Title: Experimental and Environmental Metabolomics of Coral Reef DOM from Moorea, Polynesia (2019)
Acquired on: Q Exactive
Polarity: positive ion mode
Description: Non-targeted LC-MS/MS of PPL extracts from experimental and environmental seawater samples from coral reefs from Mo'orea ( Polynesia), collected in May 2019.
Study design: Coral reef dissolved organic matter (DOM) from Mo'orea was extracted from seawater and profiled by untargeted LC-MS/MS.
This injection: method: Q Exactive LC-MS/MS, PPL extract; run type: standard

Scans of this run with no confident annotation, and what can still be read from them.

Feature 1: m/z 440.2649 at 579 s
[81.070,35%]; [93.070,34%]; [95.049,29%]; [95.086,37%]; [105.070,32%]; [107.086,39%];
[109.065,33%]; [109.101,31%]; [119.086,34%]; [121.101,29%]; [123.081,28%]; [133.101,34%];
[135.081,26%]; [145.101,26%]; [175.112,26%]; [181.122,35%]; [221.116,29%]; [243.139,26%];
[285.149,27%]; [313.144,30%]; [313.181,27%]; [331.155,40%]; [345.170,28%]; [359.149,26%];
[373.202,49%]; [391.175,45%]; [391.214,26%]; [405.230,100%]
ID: Likely formula C23H34O7 ([M+NH4]+, ion C23H38NO7+).
Annotated peaks: 81.070 C6H9+ | 93.070 C7H9+ | 95.049 C6H7O+ | 95.086 C7H11+ | 105.070 C8H9+ | 107.086 C8H11+ | 109.065 C7H9O+ | 109.101 C8H13+ | 119.086 C9H11+ | 121.101 C9H13+ | 123.081 C8H11O+ | 133.101 C10H13+ | 135.081 C9H11O+ | 145.101 C11H13+ | 175.112 C12H15O+ | 181.122 C11H17O2+ | 313.181 C20H25O3+ | 345.170 C20H25O5+ (loss of C3H13NO2) | 373.202 C22H29O5+ (loss of CH9NO2)

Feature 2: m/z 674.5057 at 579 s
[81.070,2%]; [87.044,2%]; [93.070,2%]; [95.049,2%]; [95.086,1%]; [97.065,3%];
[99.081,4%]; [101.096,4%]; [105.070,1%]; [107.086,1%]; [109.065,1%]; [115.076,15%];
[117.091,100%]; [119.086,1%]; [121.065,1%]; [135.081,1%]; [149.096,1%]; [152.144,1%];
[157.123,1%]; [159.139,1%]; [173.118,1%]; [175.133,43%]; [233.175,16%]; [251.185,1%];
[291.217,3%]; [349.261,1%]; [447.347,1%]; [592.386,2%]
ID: [M+NH4]+ of C33H68O12, probably PPG (11), CC(O)COC(C)COC(C)COC(C)COC(C)COC(C)COC(C)COC(C)COC(C)COC(C)COC(C)CO. Likely class: Organooxygen compounds.
Candidates for C33H68O12 [M+NH4]+, with the chance of each: 0.71 PPG (11), CC(O)COC(C)COC(C)COC(C)COC(C)COC(C)COC(C)COC(C)COC(C)COC(C)COC(C)CO | 0.29 other
Annotated peaks: 99.081 C6H11O+ | 115.076 C6H11O2+ | 117.091 C6H13O2+ | 175.133 C9H19O3+ | 233.175 C12H25O4+

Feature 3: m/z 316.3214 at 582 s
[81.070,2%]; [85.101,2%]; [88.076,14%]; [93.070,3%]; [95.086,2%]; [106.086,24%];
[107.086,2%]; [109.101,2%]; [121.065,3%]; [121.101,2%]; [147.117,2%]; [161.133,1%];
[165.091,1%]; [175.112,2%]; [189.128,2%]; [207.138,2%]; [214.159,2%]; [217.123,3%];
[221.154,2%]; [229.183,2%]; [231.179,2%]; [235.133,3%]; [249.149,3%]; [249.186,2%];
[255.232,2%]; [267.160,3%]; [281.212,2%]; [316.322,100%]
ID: Best ion formula, uncertain: C19H42NO2+.
Candidates for C19H38O2 [M+NH4]+, with the chance of each: 0.30 FA 19:0, CCCCCCCCCCCCCCCCCCC(=O)O | 0.19 Methyl stearate, CCCCCCCCCCCCCCCCCC(=O)OC | 0.51 other
Annotated peaks: 81.070 C6H9+ | 85.101 C6H13+ | 88.076 C4H10NO+ | 93.070 C7H9+ | 95.086 C7H11+ | 106.086 C4H12NO2+ | 107.086 C8H11+ | 109.101 C8H13+ | 121.101 C9H13+ | 316.322 C19H42NO2+ (precursor)

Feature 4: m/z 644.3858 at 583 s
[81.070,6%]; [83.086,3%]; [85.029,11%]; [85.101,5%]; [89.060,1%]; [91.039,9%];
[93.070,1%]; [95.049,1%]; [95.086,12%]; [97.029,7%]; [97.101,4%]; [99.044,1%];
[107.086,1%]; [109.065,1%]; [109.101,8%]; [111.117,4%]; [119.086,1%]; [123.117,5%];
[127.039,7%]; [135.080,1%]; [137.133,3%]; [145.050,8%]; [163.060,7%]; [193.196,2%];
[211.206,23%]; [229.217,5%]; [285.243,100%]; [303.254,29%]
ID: Best ion formula, uncertain: C29H58NO14+.
Annotated peaks: 81.070 C6H9+ | 85.029 C4H5O2+ | 85.101 C6H13+ | 91.039 C3H7O3+ | 95.086 C7H11+ | 97.029 C5H5O2+ | 97.101 C7H13+ | 109.101 C8H13+ | 123.117 C9H15+ | 127.039 C6H7O3+ | 145.050 C6H9O4+ | 163.060 C6H11O5+ | 211.206 C14H27O+ | 229.217 C14H29O2+ | 285.243 C17H33O3+ | 303.254 C17H35O4+

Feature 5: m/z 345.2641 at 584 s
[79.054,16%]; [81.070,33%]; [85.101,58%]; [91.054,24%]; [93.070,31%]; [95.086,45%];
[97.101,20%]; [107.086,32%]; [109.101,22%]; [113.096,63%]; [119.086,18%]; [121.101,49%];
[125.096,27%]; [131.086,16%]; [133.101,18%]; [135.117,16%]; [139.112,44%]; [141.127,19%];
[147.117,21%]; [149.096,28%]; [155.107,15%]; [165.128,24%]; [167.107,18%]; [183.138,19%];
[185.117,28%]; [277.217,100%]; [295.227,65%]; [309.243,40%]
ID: A weak lead: FA 18:1;O3 methyl ester, C19H36O5, [M+H]+.
Annotated peaks: 79.054 C6H7+ | 81.070 C6H9+ | 85.101 C6H13+ | 91.054 C7H7+ | 93.070 C7H9+ | 95.086 C7H11+ | 97.101 C7H13+ | 107.086 C8H11+ | 109.101 C8H13+ | 113.096 C7H13O+ | 119.086 C9H11+ | 121.101 C9H13+ | 125.096 C8H13O+ | 131.086 C10H11+ | 133.101 C10H13+ | 135.117 C10H15+ | 139.112 C9H15O+ | 141.127 C9H17O+ | 147.117 C11H15+ | 149.096 C10H13O+ | 155.107 C9H15O2+ | 165.128 C11H17O+ | 167.107 C10H15O2+ | 183.138 C11H19O2+ | 185.117 C10H17O3+ | 277.217 C18H29O2+ (loss of CH8O3) | 295.227 C18H31O3+ (loss of CH6O2) | 309.243 C19H33O3+ (loss of 2 H2O)

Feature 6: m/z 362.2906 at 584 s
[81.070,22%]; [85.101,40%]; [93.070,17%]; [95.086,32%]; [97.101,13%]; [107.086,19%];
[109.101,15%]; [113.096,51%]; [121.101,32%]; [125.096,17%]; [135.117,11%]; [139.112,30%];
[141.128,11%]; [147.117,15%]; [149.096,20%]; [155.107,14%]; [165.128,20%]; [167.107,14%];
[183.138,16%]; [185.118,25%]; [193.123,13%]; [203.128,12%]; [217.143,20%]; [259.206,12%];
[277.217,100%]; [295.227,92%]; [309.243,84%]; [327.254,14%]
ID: A weak lead: FA 18:1;O3 methyl ester, C19H36O5, [M+NH4]+.
Annotated peaks: 81.070 C6H9+ | 85.101 C6H13+ | 93.070 C7H9+ | 95.086 C7H11+ | 97.101 C7H13+ | 107.086 C8H11+ | 109.101 C8H13+ | 113.096 C7H13O+ | 121.101 C9H13+ | 125.096 C8H13O+ | 135.117 C10H15+ | 139.112 C9H15O+ | 141.128 C9H17O+ | 147.117 C11H15+ | 149.096 C10H13O+ | 155.107 C9H15O2+ | 165.128 C11H17O+ | 167.107 C10H15O2+ | 183.138 C11H19O2+ | 185.118 C10H17O3+ | 193.123 C12H17O2+ | 203.128 C10H19O4+ | 217.143 C11H21O4+ | 259.206 C18H27O+ | 277.217 C18H29O2+ (loss of CH11NO3) | 295.227 C18H31O3+ (loss of CH9NO2) | 309.243 C19H33O3+ (loss of 2 H2O + NH3) | 327.254 C19H35O4+ (loss of H2O + NH3)

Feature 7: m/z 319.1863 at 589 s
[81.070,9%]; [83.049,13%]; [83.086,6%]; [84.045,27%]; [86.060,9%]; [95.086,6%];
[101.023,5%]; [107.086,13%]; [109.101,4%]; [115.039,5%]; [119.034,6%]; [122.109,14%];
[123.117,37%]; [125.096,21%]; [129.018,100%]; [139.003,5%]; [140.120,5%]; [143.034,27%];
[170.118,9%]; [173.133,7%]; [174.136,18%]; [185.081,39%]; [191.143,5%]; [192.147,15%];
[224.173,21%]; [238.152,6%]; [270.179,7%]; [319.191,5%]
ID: By mass alone: 170.118 C9H16NO2+, 143.034 C6H7O4+, 129.018 C5H5O4+, 125.096 C8H13O+, 123.117 C9H15+, 119.034 C4H7O4+, 115.039 C5H7O3+, 107.086 C8H11+, 95.086 C7H11+, 86.060 C4H8NO+, 84.045 C4H6NO+, 83.086 C6H11+, 83.049 C5H7O+, 81.070 C6H9+.

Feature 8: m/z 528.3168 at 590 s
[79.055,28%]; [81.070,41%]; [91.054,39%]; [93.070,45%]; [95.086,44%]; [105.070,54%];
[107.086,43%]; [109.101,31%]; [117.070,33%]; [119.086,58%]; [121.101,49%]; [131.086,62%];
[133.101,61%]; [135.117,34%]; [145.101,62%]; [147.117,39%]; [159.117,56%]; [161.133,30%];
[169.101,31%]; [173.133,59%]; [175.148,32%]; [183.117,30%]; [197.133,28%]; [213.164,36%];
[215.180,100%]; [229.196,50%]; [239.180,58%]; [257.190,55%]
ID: Best ion formula, uncertain: C27H46NO9+.
Annotated peaks: 79.055 C6H7+ | 81.070 C6H9+ | 91.054 C7H7+ | 93.070 C7H9+ | 95.086 C7H11+ | 105.070 C8H9+ | 107.086 C8H11+ | 109.101 C8H13+ | 117.070 C9H9+ | 119.086 C9H11+ | 121.101 C9H13+ | 131.086 C10H11+ | 133.101 C10H13+ | 135.117 C10H15+ | 145.101 C11H13+ | 147.117 C11H15+ | 159.117 C12H15+ | 161.133 C12H17+ | 169.101 C13H13+ | 173.133 C13H17+ | 175.148 C13H19+ | 183.117 C14H15+ | 197.133 C15H17+ | 213.164 C16H21+ | 215.180 C16H23+ | 229.196 C17H25+ | 239.180 C18H23+ | 257.190 C18H25O+

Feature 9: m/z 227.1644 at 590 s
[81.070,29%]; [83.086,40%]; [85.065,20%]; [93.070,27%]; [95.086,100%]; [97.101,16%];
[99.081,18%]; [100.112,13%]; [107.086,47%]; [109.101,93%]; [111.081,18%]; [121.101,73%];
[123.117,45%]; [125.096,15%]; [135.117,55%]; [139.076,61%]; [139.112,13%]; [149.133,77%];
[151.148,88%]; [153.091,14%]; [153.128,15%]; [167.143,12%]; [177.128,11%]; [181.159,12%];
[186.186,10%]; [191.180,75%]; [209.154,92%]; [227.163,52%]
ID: Neutral losses: H2O to 209.154, CH2O2 to 181.159, C2H4O2 to 167.143. By mass alone: 167.143 C11H19O+, 153.128 C10H17O+, 153.091 C9H13O2+, 151.148 C11H19+, 149.133 C11H17+, 139.112 C9H15O+, 139.076 C8H11O2+, 135.117 C10H15+, 125.096 C8H13O+, 123.117 C9H15+, 121.101 C9H13+, 111.081 C7H11O+, 109.101 C8H13+, 107.086 C8H11+, 99.081 C6H11O+, 97.101 C7H13+, 95.086 C7H11+, 93.070 C7H9+, 85.065 C5H9O+, 83.086 C6H11+, 81.070 C6H9+.

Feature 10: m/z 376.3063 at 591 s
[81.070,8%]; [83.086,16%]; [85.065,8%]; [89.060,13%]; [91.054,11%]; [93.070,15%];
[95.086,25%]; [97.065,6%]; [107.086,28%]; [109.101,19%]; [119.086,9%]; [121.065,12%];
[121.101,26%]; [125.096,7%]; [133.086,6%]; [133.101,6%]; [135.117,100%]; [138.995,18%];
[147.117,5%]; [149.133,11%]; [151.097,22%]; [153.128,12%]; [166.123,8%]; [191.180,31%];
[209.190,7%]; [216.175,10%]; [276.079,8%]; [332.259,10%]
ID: Likely formula C20H38O5 ([M+NH4]+, ion C20H42NO5+).
Annotated peaks: 81.070 C6H9+ | 83.086 C6H11+ | 85.065 C5H9O+ | 91.054 C7H7+ | 93.070 C7H9+ | 95.086 C7H11+ | 97.065 C6H9O+ | 107.086 C8H11+ | 109.101 C8H13+ | 119.086 C9H11+ | 121.065 C8H9O+ | 121.101 C9H13+ | 125.096 C8H13O+ | 133.101 C10H13+ | 135.117 C10H15+ | 147.117 C11H15+ | 149.133 C11H17+ | 151.097 C6H15O4+ | 153.128 C10H17O+ | 166.123 C10H16NO+ | 191.180 C14H23+

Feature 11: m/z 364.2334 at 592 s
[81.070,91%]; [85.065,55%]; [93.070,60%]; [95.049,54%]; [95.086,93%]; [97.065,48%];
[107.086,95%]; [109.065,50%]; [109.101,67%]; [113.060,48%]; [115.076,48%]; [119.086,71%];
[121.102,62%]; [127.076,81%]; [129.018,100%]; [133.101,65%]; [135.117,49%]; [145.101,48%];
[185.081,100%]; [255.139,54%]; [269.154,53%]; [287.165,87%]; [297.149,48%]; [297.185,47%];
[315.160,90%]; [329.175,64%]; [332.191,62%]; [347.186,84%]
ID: Best ion formula, uncertain: C17H34NO7+.
Annotated peaks: 81.070 C6H9+ | 85.065 C5H9O+ | 93.070 C7H9+ | 95.049 C6H7O+ | 95.086 C7H11+ | 97.065 C6H9O+ | 107.086 C8H11+ | 109.065 C7H9O+ | 109.101 C8H13+ | 113.060 C6H9O2+ | 115.076 C6H11O2+ | 119.086 C9H11+ | 121.102 C9H13+ | 127.076 C7H11O2+ | 129.018 C5H5O4+ | 133.101 C10H13+ | 135.117 C10H15+ | 145.101 C11H13+ | 185.081 C9H13O4+

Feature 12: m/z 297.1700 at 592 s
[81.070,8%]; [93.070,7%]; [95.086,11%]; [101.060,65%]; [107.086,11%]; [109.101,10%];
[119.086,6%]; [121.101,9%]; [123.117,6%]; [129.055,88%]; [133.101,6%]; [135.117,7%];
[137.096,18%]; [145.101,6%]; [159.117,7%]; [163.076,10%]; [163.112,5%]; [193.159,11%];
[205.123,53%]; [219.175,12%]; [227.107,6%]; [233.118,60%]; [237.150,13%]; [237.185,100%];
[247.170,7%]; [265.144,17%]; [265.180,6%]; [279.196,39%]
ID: Likely formula C16H24O5 ([M+H]+, ion C16H25O5+).
Annotated peaks: 81.070 C6H9+ | 93.070 C7H9+ | 95.086 C7H11+ | 101.060 C5H9O2+ | 107.086 C8H11+ | 109.101 C8H13+ | 119.086 C9H11+ | 121.101 C9H13+ | 123.117 C9H15+ | 129.055 C6H9O3+ | 133.101 C10H13+ | 135.117 C10H15+ | 137.096 C9H13O+ | 145.101 C11H13+ | 159.117 C12H15+ | 163.076 C10H11O2+ | 163.112 C11H15O+ | 193.159 C13H21O+ | 205.123 C13H17O2+ (loss of C3H8O3) | 219.175 C15H23O+ (loss of CH2O4) | 227.107 C15H15O2+ (loss of CH10O3) | 233.118 C14H17O3+ (loss of C2H8O2) | 237.150 C14H21O3+ (loss of C2H4O2) | 265.144 C15H21O4+ (loss of CH4O)

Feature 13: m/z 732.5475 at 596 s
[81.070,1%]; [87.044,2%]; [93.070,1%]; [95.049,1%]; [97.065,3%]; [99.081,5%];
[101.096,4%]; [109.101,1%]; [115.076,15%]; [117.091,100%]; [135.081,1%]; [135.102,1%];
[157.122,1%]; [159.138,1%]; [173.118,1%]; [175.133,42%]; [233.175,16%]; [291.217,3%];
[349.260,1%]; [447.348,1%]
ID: [M+NH4]+ of C36H74O13, probably PPG (12), CC(O)COC(C)COC(C)COC(C)COC(C)COC(C)COC(C)COC(C)COC(C)COC(C)COC(C)COC(C)CO. Likely class: Organooxygen compounds.
Candidates for C36H74O13 [M+NH4]+, with the chance of each: 0.89 PPG (12), CC(O)COC(C)COC(C)COC(C)COC(C)COC(C)COC(C)COC(C)COC(C)COC(C)COC(C)COC(C)CO | 0.11 other
Annotated peaks: 99.081 C6H11O+ | 101.096 C6H13O+ | 115.076 C6H11O2+ | 117.091 C6H13O2+ | 175.133 C9H19O3+ | 233.175 C12H25O4+

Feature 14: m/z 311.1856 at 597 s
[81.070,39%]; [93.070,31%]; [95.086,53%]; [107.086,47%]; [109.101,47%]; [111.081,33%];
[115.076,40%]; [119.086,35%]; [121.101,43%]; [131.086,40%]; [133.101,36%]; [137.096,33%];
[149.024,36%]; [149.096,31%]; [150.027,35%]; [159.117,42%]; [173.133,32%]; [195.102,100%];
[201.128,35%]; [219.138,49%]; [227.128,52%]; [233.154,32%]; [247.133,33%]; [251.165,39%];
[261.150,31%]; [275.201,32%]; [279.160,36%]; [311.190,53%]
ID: Neutral losses: CH4O to 279.160, C2H4O2 to 251.165. Candidate ion formulas, none certain: C17H27O5+ 0.54. Assuming C17H27O5+: peaks explained: 279.160 C16H23O4+, 251.165 C15H23O3+, 247.133 C15H19O3+, 233.154 C15H21O2+, 227.128 C12H19O4+, 219.138 C14H19O2+, 201.128 C14H17O+, 195.102 C11H15O3+, 173.133 C13H17+, 159.117 C12H15+, 149.096 C10H13O+, 149.024 C8H5O3+, 137.096 C9H13O+, 133.101 C10H13+, 131.086 C10H11+, 121.101 C9H13+, 119.086 C9H11+, 115.076 C6H11O2+, 111.081 C7H11O+, 109.101 C8H13+, 107.086 C8H11+, 95.086 C7H11+, 93.070 C7H9+, 81.070 C6H9+. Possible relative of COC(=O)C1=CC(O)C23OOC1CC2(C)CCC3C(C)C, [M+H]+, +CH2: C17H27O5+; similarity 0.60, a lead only.

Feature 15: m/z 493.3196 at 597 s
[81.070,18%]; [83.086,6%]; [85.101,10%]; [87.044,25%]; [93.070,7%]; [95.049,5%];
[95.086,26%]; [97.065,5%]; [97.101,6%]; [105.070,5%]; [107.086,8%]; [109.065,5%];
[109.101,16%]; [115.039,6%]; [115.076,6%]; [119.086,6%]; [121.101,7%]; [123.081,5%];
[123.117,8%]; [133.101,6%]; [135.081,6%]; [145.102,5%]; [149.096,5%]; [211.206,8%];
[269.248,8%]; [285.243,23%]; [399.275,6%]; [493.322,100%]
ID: Candidate ion formulas, none certain: C25H49O7S+ 0.80. If right, neutral C25H48O7S, [M+H]+. Assuming C25H49O7S+: main product ions: 399.275 C22H39O6+, 285.243 C17H33O3+, 269.248 C17H33O2+, 211.206 C14H27O+, 149.096 C10H13O+, 145.102 C11H13+, 135.081 C9H11O+, 133.101 C10H13+, 123.117 C9H15+, 123.081 C8H11O+, 121.101 C9H13+, 119.086 C9H11+, 115.076 C6H11O2+, 115.039 C5H7O3+, 109.101 C8H13+, 109.065 C7H9O+, 107.086 C8H11+, 105.070 C8H9+, 97.101 C7H13+, 97.065 C6H9O+, 95.086 C7H11+, 95.049 C6H7O+, 93.070 C7H9+, 87.044 C4H7O2+, 85.101 C6H13+, 83.086 C6H11+, 81.070 C6H9+.

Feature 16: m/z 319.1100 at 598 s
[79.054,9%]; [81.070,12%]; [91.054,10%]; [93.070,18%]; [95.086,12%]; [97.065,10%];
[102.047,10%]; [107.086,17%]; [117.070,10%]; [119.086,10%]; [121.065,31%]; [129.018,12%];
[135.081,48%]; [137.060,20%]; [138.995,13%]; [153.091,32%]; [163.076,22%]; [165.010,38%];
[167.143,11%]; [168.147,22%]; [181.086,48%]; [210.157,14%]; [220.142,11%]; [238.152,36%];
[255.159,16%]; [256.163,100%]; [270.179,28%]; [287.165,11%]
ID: By mass alone: 153.091 C9H13O2+, 137.060 C8H9O2+, 135.081 C9H11O+, 121.065 C8H9O+, 119.086 C9H11+, 117.070 C9H9+, 107.086 C8H11+, 97.065 C6H9O+, 95.086 C7H11+, 93.070 C7H9+, 91.054 C7H7+, 81.070 C6H9+, 79.054 C6H7+.

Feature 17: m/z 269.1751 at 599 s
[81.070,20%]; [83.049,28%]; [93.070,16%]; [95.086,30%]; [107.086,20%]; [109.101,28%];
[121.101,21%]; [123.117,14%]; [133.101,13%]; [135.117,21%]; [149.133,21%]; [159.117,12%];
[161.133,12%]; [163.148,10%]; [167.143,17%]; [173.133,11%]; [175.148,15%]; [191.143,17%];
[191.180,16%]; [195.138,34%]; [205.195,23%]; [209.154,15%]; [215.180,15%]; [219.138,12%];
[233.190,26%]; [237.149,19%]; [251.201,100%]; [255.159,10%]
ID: Composition C15H25O4+; not identified further. May be an in-source fragment.
Annotated peaks: 81.070 C6H9+ | 83.049 C5H7O+ | 93.070 C7H9+ | 95.086 C7H11+ | 107.086 C8H11+ | 109.101 C8H13+ | 121.101 C9H13+ | 123.117 C9H15+ | 133.101 C10H13+ | 135.117 C10H15+ | 149.133 C11H17+ | 159.117 C12H15+ | 161.133 C12H17+ | 163.148 C12H19+ | 167.143 C11H19O+ | 173.133 C13H17+ (loss of C2H8O4) | 175.148 C13H19+ (loss of C2H6O4) | 191.143 C13H19O+ (loss of C2H6O3) | 191.180 C14H23+ (loss of CH2O4) | 195.138 C12H19O2+ (loss of C3H6O2) | 209.154 C13H21O2+ (loss of C2H4O2) | 219.138 C14H19O2+ (loss of CH6O2) | 237.149 C14H21O3+ (loss of CH4O) | 255.159 C14H23O4+ (loss of CH2)

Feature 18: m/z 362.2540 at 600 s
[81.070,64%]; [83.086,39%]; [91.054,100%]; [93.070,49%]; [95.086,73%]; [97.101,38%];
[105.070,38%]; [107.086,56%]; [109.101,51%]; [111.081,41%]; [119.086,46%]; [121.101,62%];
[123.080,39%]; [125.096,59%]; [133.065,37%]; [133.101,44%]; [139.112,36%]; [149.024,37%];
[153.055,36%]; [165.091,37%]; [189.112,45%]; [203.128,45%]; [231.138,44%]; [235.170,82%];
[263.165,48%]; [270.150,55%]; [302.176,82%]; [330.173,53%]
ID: Likely formula C18H32O6 ([M+NH4]+, ion C18H36NO6+). This scan alone may not settle the call.
Annotated peaks: 81.070 C6H9+ | 83.086 C6H11+ | 91.054 C7H7+ | 93.070 C7H9+ | 95.086 C7H11+ | 97.101 C7H13+ | 105.070 C8H9+ | 107.086 C8H11+ | 109.101 C8H13+ | 111.081 C7H11O+ | 119.086 C9H11+ | 121.101 C9H13+ | 123.080 C8H11O+ | 125.096 C8H13O+ | 133.065 C9H9O+ | 133.101 C10H13+ | 139.112 C9H15O+ | 149.024 C8H5O3+ | 153.055 C8H9O3+ | 165.091 C10H13O2+ | 189.112 C9H17O4+ | 203.128 C10H19O4+ | 231.138 C15H19O2+ | 235.170 C15H23O2+ | 263.165 C16H23O3+ (loss of C2H13NO3)

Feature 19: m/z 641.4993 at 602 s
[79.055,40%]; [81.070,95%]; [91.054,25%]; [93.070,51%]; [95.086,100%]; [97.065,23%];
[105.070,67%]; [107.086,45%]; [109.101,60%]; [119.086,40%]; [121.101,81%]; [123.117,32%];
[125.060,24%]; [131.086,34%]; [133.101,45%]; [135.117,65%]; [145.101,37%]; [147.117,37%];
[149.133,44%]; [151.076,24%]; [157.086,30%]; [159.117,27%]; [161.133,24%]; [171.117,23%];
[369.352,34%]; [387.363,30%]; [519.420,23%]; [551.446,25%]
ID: Likely formula C37H68O8 ([M+H]+, ion C37H69O8+).
Annotated peaks: 79.055 C6H7+ | 81.070 C6H9+ | 91.054 C7H7+ | 93.070 C7H9+ | 95.086 C7H11+ | 97.065 C6H9O+ | 105.070 C8H9+ | 107.086 C8H11+ | 109.101 C8H13+ | 119.086 C9H11+ | 121.101 C9H13+ | 123.117 C9H15+ | 125.060 C7H9O2+ | 131.086 C10H11+ | 133.101 C10H13+ | 135.117 C10H15+ | 145.101 C11H13+ | 147.117 C11H15+ | 149.133 C11H17+ | 151.076 C9H11O2+ | 157.086 C8H13O3+ | 159.117 C12H15+ | 161.133 C12H17+ | 171.117 C13H15+ | 387.363 C27H47O+ | 551.446 C37H59O3+ (loss of H10O5)
